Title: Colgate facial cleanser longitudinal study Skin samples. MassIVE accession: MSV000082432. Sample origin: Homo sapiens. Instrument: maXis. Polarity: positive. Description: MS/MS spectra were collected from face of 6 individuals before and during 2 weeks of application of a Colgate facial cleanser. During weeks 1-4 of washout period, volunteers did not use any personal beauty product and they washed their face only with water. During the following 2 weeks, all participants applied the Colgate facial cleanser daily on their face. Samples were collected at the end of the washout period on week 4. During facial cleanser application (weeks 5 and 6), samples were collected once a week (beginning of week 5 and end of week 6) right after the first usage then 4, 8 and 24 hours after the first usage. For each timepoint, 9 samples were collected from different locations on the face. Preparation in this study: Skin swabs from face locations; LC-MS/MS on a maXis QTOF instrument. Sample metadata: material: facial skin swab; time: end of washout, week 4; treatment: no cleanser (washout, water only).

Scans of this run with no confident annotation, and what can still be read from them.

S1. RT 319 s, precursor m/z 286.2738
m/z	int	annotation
125.0562	92
127.0783	106
137.0903	136
183.1723	84
235.2044	84
239.2056	105
267.2361	128
268.2620	999	C17H34NO+ (loss of H2O)
269.2629	206
284.2104	95
ID: C17H36NO2+; most likely C17H35NO2 as [M+H]+. No structure assigned. (p = 0.72)

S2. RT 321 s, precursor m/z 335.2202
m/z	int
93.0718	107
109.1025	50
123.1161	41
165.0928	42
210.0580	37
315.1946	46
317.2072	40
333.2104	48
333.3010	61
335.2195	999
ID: Ion formula probably C20H31O4+.

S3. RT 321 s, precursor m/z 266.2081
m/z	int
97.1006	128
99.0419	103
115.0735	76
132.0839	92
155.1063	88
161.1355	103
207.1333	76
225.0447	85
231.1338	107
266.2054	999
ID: Losses from the precursor: C3H9N to 207.1333. Fragments with one fitting formula: 97.1006 C7H13+. No formula scored well. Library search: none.

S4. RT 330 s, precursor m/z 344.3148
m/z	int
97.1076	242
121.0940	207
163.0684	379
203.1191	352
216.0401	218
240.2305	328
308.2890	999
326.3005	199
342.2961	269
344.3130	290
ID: Ion formula probably C20H42NO3+. Some main peaks are unassigned, so the spectrum may be mixed.

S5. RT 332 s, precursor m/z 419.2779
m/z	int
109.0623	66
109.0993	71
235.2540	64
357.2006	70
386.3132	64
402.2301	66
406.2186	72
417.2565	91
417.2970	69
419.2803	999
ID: Ion formula probably C25H39O5+. A better scan would help confirm this.

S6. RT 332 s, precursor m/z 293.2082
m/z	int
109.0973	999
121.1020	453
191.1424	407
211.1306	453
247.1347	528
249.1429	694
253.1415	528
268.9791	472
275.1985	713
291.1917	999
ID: Losses from the precursor: H2O to 275.1985. No formula scored well. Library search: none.

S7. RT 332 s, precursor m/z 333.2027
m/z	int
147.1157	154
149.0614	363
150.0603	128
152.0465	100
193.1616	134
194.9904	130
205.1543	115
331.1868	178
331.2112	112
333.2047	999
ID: Ion formula probably C20H29O4+. A better scan would help confirm this.

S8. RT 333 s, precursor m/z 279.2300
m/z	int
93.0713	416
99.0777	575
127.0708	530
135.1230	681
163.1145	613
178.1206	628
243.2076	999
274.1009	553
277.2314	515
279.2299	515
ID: The ion is C18H31O2+. A better scan would help confirm this. Some main peaks are unassigned, so the spectrum may be mixed.

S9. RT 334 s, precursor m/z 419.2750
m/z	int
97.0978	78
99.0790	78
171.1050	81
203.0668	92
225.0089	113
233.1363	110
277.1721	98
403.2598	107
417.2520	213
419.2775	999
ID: Ion formula probably C25H39O5+. A better scan would help confirm this.

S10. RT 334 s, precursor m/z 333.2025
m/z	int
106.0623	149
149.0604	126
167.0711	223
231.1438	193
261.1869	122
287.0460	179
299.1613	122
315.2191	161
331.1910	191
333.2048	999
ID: Ion formula probably C20H29O4+. A better scan would help confirm this.

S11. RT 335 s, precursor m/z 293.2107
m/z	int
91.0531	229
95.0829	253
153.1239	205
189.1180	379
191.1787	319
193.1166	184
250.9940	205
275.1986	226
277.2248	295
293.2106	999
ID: C18H29O3+; most likely C18H28O3 as [M+H]+. No structure assigned.

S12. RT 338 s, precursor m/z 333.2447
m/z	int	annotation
100.1264	75
149.1221	61
165.0591	55
169.1293	72
173.0829	76
250.1456	52
315.2334	999	C21H31O2+ (loss of H2O)
316.2567	61
331.1887	76
333.2473	159
ID: The ion is C21H33O3+. A better scan would help confirm this. (p = 0.96).
Ranked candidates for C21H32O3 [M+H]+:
oxymetholone, CC12CC(=CO)C(=O)CC1CCC1C2CCC2(C)C1CCC2(C)O, p=0.09
17alpha-hydroxypregnenolone, CC(=O)C1(O)CCC2C3CC=C4CC(O)CCC4(C)C3CCC21C, p=0.07
5beta-dihydrodeoxycorticosterone, CC12CCC(=O)CC1CCC1C2CCC2(C)C(C(=O)CO)CCC12, p=0.06
CC(=O)C1CCC2C3CCC4(O)CCCCC4(C)C3C(=O)CC12C, p=0.03
other, p=0.75

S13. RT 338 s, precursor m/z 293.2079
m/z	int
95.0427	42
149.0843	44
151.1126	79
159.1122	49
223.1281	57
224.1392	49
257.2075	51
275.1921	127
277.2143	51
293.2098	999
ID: Ion formula probably C18H29O3+. A better scan would help confirm this.

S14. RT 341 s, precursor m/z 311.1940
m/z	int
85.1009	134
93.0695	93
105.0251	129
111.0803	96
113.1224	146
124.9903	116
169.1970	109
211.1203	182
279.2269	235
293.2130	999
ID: Fragments with one fitting formula: 93.0695 C7H9+, 85.1009 C6H13+. No formula scored well. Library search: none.

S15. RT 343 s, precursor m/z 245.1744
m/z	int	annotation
97.1015	108	C7H13+ (loss of C6H12O4)
107.0879	208
125.0940	119
131.0970	63
139.1143	100
199.1358	92
217.1442	999	C11H21O4+ (loss of C2H4)
218.1442	96
231.1597	89	C12H23O4+ (loss of CH2)
245.1755	172	C13H25O4+ (precursor)
ID: C13H25O4+; most likely C13H24O4 as [M+H]+. No structure assigned. Class: Fatty Acyls. A better scan would help confirm this. (p = 0.90).
Ranked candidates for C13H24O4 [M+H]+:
Diethyl azelate, CCOC(=O)CCCCCCCC(=O)OCC, p=0.11
diethyl 2-hexylpropanedioate, CCCCCCC(C(=O)OCC)C(=O)OCC, p=0.05
other, p=0.84

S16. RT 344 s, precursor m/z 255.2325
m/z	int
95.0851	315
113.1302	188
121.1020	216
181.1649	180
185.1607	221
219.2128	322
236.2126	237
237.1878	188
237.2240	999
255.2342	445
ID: Ion formula probably C16H31O2+.

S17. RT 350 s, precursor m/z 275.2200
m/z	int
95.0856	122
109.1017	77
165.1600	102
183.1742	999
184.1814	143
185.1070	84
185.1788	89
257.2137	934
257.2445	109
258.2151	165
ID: The ion is C15H31O4+. A better scan would help confirm this.

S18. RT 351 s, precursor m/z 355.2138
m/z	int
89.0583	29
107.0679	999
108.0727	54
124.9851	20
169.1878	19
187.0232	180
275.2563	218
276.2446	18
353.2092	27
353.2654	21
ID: Ion formula probably C16H35O6S+. A better scan would help confirm this. Some main peaks are unassigned, so the spectrum may be mixed.

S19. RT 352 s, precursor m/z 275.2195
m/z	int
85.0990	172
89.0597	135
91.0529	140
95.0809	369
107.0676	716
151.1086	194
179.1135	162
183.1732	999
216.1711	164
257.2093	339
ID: Tentatively the lipid MG 12:0 (C15H30O4, [M+H]+).

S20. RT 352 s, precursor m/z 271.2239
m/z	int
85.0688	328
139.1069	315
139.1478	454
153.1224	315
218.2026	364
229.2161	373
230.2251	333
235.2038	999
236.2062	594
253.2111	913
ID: Losses from the precursor: 2 H2O to 235.2038. No formula scored well. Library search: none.

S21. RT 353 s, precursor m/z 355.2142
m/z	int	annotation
89.0591	20
107.0689	999	C4H11O3+
108.0729	47
187.0244	129
263.2356	38
275.2588	120	C16H35O3+ (loss of SO3)
276.2727	23
353.2158	85
353.2633	17
355.2138	36	C16H35O6S+ (precursor)
ID: Likely 2-(2-dodecoxyethoxy)ethyl hydrogen sulfate, CCCCCCCCCCCCOCCOCCOS(=O)(=O)O or a close isomer (C16H34O6S, [M+H]+). Class: Organic sulfuric acids and derivatives. (p = 0.75).
Ranked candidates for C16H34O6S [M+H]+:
2-(2-dodecoxyethoxy)ethyl hydrogen sulfate, CCCCCCCCCCCCOCCOCCOS(=O)(=O)O, p=0.75
other, p=0.25

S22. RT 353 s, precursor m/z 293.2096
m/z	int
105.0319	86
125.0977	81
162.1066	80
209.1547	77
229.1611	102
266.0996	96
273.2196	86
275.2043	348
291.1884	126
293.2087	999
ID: Ion formula probably C18H29O3+. A better scan would help confirm this.

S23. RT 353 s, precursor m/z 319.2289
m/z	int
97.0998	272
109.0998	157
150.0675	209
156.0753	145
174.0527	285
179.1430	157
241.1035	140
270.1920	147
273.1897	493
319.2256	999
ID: Ion formula probably C20H31O3+. A better scan would help confirm this.

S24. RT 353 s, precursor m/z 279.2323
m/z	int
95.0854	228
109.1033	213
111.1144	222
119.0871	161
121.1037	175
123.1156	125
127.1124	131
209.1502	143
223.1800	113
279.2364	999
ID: Fragments with one fitting formula: 127.1124 C8H15O+, 95.0854 C7H11+. No formula scored well. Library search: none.

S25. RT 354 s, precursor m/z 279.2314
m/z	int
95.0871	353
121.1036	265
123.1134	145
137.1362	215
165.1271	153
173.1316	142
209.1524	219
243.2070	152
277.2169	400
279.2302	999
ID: The ion is C18H31O2+.

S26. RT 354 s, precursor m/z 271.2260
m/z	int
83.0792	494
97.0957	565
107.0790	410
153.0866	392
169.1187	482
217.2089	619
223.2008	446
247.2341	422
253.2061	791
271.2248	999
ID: Ion formula probably C16H31O3+. A better scan would help confirm this. Some main peaks are unassigned, so the spectrum may be mixed.

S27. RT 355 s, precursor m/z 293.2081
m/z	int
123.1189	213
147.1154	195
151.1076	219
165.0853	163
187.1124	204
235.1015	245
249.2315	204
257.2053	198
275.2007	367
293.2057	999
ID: No formula scored well. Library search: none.

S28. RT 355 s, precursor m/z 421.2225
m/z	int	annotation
341.2658	999	C18H38NaO4+ (loss of SO3)
342.2687	181
343.2743	20
421.2238	129	C18H38NaO7S+ (precursor)
ID: Likely 2-[2-(2-dodecoxyethoxy)ethoxy]ethyl hydrogen sulfate, CCCCCCCCCCCCOCCOCCOCCOS(=O)(=O)O or a close isomer (C18H38O7S, [M+Na]+). (p = 0.73).
Ranked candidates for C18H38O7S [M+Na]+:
2-[2-(2-dodecoxyethoxy)ethoxy]ethyl hydrogen sulfate, CCCCCCCCCCCCOCCOCCOCCOS(=O)(=O)O, p=0.73
other, p=0.27

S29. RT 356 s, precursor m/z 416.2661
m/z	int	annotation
151.0887	66
199.1476	54	C15H19+
205.1145	53
230.2045	57
237.1061	50
319.2852	999	C18H39O4+ (loss of H3NO3S)
320.2840	118
336.3222	131
369.1539	109
414.2865	54
ID: Tentatively 2-[2-(2-dodecoxyethoxy)ethoxy]ethyl hydrogen sulfate, CCCCCCCCCCCCOCCOCCOCCOS(=O)(=O)O or a related isomer (C18H38O7S, [M+NH4]+). A better scan would help confirm this. (p = 0.58).
Ranked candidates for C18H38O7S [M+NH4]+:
2-[2-(2-dodecoxyethoxy)ethoxy]ethyl hydrogen sulfate, CCCCCCCCCCCCOCCOCCOCCOS(=O)(=O)O, p=0.58
other, p=0.42

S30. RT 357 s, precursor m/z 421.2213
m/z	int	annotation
109.0664	15
173.0757	15
175.1038	16
199.1346	17
231.0716	14
341.2633	999	C18H38NaO4+ (loss of SO3)
342.2650	215
343.2627	21
343.2797	17
421.2218	215	C18H38NaO7S+ (precursor)
ID: C18H38NaO7S+; most likely C18H38O7S as [M+Na]+. No structure assigned. A better scan would help confirm this. (p = 0.85).
Ranked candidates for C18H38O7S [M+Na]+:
2-[2-(2-dodecoxyethoxy)ethoxy]ethyl hydrogen sulfate, CCCCCCCCCCCCOCCOCCOCCOS(=O)(=O)O, p=0.37
other, p=0.63
